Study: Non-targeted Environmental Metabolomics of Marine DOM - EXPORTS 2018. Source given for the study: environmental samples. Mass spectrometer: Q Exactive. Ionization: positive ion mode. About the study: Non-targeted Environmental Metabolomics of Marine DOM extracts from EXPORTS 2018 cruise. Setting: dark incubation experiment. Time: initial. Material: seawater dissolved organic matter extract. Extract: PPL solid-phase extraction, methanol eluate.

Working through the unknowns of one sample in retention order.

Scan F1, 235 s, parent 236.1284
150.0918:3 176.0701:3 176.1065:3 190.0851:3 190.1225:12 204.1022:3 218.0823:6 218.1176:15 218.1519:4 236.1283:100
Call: Likely formula C13H17NO3 ([M+H]+, ion C13H18NO3+).
Assigned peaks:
  150.0918 C9H12NO+ (loss of C4H6O2)
  176.0701 C10H10NO2+ (loss of C3H8O)
  176.1065 C11H14NO+ (loss of C2H4O2)
  190.1225 C12H16NO+ (loss of CH2O2)
  204.1022 C12H14NO2+ (loss of CH4O)
  218.1176 C13H16NO2+ (loss of H2O)
  236.1283 precursor

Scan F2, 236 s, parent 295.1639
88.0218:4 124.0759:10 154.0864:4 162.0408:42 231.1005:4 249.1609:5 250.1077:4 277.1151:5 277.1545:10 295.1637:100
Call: Neutral losses: H2O to 277.1545. Low-mass fragments fit 162.0408 C6H4N5O+, 154.0864 C8H12NO2+, 124.0759 C7H10NO+. Formula: undetermined. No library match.

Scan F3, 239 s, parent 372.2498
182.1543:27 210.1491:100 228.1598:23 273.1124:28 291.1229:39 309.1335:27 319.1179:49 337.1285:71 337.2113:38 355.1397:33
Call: Ion formula C18H34N3O5+; adduct and structure open. A better scan would help confirm this. Much of the strong signal is not assigned to this ion.

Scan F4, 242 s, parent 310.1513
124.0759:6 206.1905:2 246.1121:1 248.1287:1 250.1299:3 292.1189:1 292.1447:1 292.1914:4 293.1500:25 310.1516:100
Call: Neutral losses: C2H4O2 to 250.1299. Low-mass fragments fit 124.0759 C7H10NO+. Formula: undetermined. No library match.

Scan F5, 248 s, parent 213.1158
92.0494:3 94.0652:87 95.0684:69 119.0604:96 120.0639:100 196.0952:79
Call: Low-mass fragments fit 94.0652 C6H8N+. Formula: undetermined. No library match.

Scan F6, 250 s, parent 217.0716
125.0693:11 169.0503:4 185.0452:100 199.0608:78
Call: Neutral losses: H2O to 199.0608, CH4O to 185.0452. Candidate ion formulas, none certain: C10H17OS2+ (score 0.29, explains 57%). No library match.

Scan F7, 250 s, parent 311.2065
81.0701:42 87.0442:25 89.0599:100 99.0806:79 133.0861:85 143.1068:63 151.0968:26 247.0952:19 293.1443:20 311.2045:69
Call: Candidate ion formulas, none certain: C14H31O7+ (score 0.88, explains 56%). Top candidate: [M+H]+ of C14H30O7. Under C14H31O7+: fragments: 151.0968 C6H15O4+, 143.1068 C8H15O2+, 133.0861 C6H13O3+, 99.0806 C6H11O+, 89.0599 C4H9O2+, 87.0442 C4H7O2+, 81.0701 C6H9+. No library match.

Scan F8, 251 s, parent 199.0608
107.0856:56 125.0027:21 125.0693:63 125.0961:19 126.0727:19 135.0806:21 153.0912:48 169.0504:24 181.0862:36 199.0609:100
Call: Neutral losses: CH2O to 169.0504. Formula: undetermined. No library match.

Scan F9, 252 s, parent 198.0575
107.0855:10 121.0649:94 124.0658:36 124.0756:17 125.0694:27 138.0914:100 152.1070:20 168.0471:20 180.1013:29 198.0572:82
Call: Neutral losses: CH2O to 168.0471. Low-mass fragments fit 138.0914 C8H12NO+, 124.0756 C7H10NO+, 121.0649 C8H9O+, 107.0855 C8H11+. Formula: undetermined. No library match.

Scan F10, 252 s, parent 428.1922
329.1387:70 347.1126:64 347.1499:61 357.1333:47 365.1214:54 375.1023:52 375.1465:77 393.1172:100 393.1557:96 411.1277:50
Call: Ion formula C20H30NO9+; adduct and structure open.
Assigned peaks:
  329.1387 C19H21O5+ (loss of CH9NO4)
  347.1126 C18H19O7+ (loss of C2H11NO2)
  347.1499 C19H23O6+ (loss of CH7NO3)
  357.1333 C20H21O6+ (loss of H9NO3)
  393.1557 C20H25O8+ (loss of H2O + NH3)

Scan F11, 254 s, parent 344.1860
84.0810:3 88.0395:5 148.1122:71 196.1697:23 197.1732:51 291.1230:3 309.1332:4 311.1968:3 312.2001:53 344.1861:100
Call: Ion formula probably C20H26NO4+.

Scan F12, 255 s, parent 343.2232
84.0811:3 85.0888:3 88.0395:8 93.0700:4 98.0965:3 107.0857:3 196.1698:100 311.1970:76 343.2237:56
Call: Ion formula probably C17H31N2O5+. A better scan would help confirm this.
Assigned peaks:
  88.0395 C3H6NO2+
  196.1698 C12H22NO+ (loss of C5H9NO4)
  311.1970 C16H27N2O4+ (loss of CH4O)
  343.2237 precursor

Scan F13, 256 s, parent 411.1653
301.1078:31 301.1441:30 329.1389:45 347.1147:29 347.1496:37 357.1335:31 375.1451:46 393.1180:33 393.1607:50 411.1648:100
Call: Ion formula C20H27O9+; adduct and structure open.
Assigned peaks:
  301.1078 C17H17O5+ (loss of C3H10O4)
  301.1441 C18H21O4+ (loss of C2H6O5)
  329.1389 C19H21O5+ (loss of CH6O4)
  347.1496 C19H23O6+ (loss of CH2O2 + H2O)
  357.1335 C20H21O6+ (loss of 3 H2O)
  375.1451 C20H23O7+ (loss of 2 H2O)
  411.1648 precursor

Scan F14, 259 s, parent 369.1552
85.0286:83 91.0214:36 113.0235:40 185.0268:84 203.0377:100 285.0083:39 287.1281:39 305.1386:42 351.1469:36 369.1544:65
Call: Likely calcium adduct ion: CaC12H29N2O8+.

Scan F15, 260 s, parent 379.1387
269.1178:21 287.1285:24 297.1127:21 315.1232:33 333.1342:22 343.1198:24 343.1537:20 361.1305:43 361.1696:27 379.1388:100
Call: Ion formula C19H23O8+; adduct and structure open.
Assigned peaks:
  269.1178 C17H17O3+ (loss of C2H6O5)
  287.1285 C17H19O4+ (loss of C2H4O4)
  297.1127 C18H17O4+ (loss of CH6O4)
  315.1232 C18H19O5+ (loss of CH2O2 + H2O)
  333.1342 C18H21O6+ (loss of CH2O2)
  379.1388 precursor

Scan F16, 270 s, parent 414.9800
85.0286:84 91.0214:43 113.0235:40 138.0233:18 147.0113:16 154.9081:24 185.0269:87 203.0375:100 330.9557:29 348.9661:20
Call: Low-mass fragments fit 113.0235 C5H5O3+, 85.0286 C4H5O2+. Formula: undetermined. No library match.

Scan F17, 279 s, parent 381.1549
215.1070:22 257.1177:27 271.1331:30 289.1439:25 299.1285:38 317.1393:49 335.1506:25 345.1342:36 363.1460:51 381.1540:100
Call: Likely formula C19H24O8 ([M+H]+, ion C19H25O8+).
Assigned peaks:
  215.1070 C14H15O2+ (loss of C5H10O6)
  257.1177 C16H17O3+ (loss of C3H8O5)
  271.1331 C17H19O3+ (loss of C2H6O5)
  289.1439 C17H21O4+ (loss of C2H4O4)
  299.1285 C18H19O4+ (loss of CH6O4)
  317.1393 C18H21O5+ (loss of CH2O2 + H2O)
  345.1342 C19H21O6+ (loss of 2 H2O)
  381.1540 precursor

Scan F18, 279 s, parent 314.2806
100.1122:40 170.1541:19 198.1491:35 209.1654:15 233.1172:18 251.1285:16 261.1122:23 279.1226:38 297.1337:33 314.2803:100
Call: Likely formula C17H35N3O2 ([M+H]+, ion C17H36N3O2+).

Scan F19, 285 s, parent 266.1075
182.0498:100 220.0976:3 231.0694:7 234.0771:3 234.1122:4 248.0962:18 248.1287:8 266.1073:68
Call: [M+H]+ of C11H15N5OS, probably CSc1nc(NCC=C(C)CO)c2[nH]cnc2n1. Likely class: Imidazopyrimidines.
Possible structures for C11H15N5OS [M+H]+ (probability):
  CSc1nc(NCC=C(C)CO)c2[nH]cnc2n1: 77%
  none of these: 23%
Assigned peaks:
  182.0498 C6H8N5S+ (loss of C5H8O)
  231.0694 C11H11N4S+ (loss of H2O + NH3)
  248.0962 C11H14N5S+ (loss of H2O)
  266.1073 precursor

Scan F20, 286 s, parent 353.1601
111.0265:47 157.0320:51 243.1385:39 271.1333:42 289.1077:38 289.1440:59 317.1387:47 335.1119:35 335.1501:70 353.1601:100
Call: Likely formula C18H24O7 ([M+H]+, ion C18H25O7+).
Assigned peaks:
  243.1385 C16H19O2+ (loss of C2H6O5)
  271.1333 C17H19O3+ (loss of CH6O4)
  289.1077 C16H17O5+ (loss of C2H8O2)
  289.1440 C17H21O4+ (loss of CH2O2 + H2O)
  317.1387 C18H21O5+ (loss of 2 H2O)
  335.1501 C18H23O6+ (loss of H2O)
  353.1601 precursor

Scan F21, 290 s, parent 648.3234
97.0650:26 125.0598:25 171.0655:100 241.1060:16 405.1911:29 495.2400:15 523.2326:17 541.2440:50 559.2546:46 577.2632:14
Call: Low-mass fragments fit 171.0655 C8H11O4+, 125.0598 C7H9O2+, 97.0650 C6H9O+. Formula: undetermined. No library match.

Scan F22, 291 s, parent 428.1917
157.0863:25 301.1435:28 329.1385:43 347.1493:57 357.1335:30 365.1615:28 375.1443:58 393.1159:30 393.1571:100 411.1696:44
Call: Likely formula C20H26O9 ([M+NH4]+, ion C20H30NO9+).
Assigned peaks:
  157.0863 C8H13O3+
  301.1435 C18H21O4+ (loss of C2H9NO5)
  329.1385 C19H21O5+ (loss of CH9NO4)
  347.1493 C19H23O6+ (loss of CH7NO3)
  357.1335 C20H21O6+ (loss of H9NO3)
  375.1443 C20H23O7+ (loss of 2 H2O + NH3)

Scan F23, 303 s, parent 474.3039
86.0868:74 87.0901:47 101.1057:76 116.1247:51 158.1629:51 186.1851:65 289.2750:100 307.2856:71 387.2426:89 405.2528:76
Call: Formula: undetermined. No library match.

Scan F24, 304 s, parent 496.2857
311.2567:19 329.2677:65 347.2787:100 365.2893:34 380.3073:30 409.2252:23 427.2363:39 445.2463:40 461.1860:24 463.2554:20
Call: Formula: undetermined. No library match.

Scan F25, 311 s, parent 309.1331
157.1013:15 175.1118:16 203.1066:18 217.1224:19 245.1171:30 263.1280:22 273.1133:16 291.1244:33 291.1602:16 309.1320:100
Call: Likely formula C16H20O6 ([M+H]+, ion C16H21O6+).
Assigned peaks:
  157.1013 C12H13+ (loss of C4H8O6)
  175.1118 C12H15O+ (loss of C4H6O5)
  203.1066 C13H15O2+ (loss of C3H6O4)
  217.1224 C14H17O2+ (loss of C2H4O4)
  245.1171 C15H17O3+ (loss of CH2O2 + H2O)
  263.1280 C15H19O4+ (loss of CH2O2)
  309.1320 precursor

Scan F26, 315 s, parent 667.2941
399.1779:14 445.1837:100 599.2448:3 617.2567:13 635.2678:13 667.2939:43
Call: Ion formula probably C31H48NaO14+. This ion alone may not settle the call.
Assigned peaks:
  399.1779 C21H28NaO6+
  445.1837 C22H30NaO8+
  635.2678 C30H44NaO13+ (loss of CH4O)
  667.2939 precursor

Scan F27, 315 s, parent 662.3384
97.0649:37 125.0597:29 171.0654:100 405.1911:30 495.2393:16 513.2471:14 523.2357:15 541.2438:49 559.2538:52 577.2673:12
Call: Ion formula probably C31H52NO14+.
Assigned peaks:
  97.0649 C6H9O+
  125.0597 C7H9O2+
  171.0654 C8H11O4+
  513.2471 C29H37O8+ (loss of C2H15NO6)
  559.2538 C30H39O10+ (loss of CH13NO4)

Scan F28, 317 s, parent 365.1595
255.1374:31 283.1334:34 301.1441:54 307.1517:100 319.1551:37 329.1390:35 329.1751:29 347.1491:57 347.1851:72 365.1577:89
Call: Likely formula C19H24O7 ([M+H]+, ion C19H25O7+).
Assigned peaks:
  255.1374 C17H19O2+ (loss of C2H6O5)
  283.1334 C18H19O3+ (loss of CH6O4)
  301.1441 C18H21O4+ (loss of CH2O2 + H2O)
  319.1551 C18H23O5+ (loss of CH2O2)
  329.1390 C19H21O5+ (loss of 2 H2O)
  347.1491 C19H23O6+ (loss of H2O)
  365.1577 precursor

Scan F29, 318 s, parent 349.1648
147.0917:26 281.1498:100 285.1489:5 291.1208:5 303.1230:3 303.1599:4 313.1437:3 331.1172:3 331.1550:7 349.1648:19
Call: Likely formula C19H24O6 ([M+H]+, ion C19H25O6+). Much of the strong signal is not assigned to this ion.

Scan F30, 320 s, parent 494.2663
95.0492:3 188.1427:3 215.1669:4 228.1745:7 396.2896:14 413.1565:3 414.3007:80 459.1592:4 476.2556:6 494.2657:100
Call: Neutral losses: HPO3 to 414.3007, H3PO4 to 396.2896. Candidate ion formulas, none certain: C26H41NO6P+ (score 0.81, explains 80%). Top candidate: [M+H]+ of C26H40NO6P. Under C26H41NO6P+: assigned ions: 476.2556 C26H39NO5P+, 414.3007 C26H40NO3+, 396.2896 C26H38NO2+, 228.1745 C16H22N+, 188.1427 C13H18N+, 95.0492 C6H7O+. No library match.

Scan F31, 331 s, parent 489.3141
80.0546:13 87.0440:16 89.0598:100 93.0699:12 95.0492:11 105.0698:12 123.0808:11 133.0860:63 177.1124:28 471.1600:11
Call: Low-mass fragments fit 133.0860 C6H13O3+, 105.0698 C8H9+, 95.0492 C6H7O+, 93.0699 C7H9+, 89.0598 C4H9O2+, 87.0440 C4H7O2+. Formula: undetermined. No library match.

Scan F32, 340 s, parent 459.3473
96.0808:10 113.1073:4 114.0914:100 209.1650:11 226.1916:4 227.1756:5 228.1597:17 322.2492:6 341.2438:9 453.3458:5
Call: Low-mass fragments fit 114.0914 C6H12NO+, 96.0808 C6H10N+. Formula: undetermined. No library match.

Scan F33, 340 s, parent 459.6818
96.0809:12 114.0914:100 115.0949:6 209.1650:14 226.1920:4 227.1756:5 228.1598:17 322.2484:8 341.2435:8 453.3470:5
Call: Low-mass fragments fit 114.0914 C6H12NO+, 96.0809 C6H10N+. Formula: undetermined. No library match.

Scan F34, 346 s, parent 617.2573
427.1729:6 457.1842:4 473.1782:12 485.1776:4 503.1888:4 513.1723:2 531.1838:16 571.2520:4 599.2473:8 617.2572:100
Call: Likely formula C30H42O12 ([M+Na]+, ion C30H42NaO12+).
Assigned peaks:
  427.1729 C22H28NaO7+ (loss of C8H14O5)
  457.1842 C23H30NaO8+ (loss of C7H12O4)
  473.1782 C23H30NaO9+ (loss of C7H12O3)
  485.1776 C24H30NaO9+ (loss of C6H12O3)
  503.1888 C24H32NaO10+ (loss of C6H10O2)
  513.1723 C25H30NaO10+ (loss of C5H12O2)
  531.1838 C25H32NaO11+ (loss of C5H10O)
  571.2520 C29H40NaO10+ (loss of CH2O2)
  599.2473 C30H40NaO11+ (loss of H2O)
  617.2572 precursor
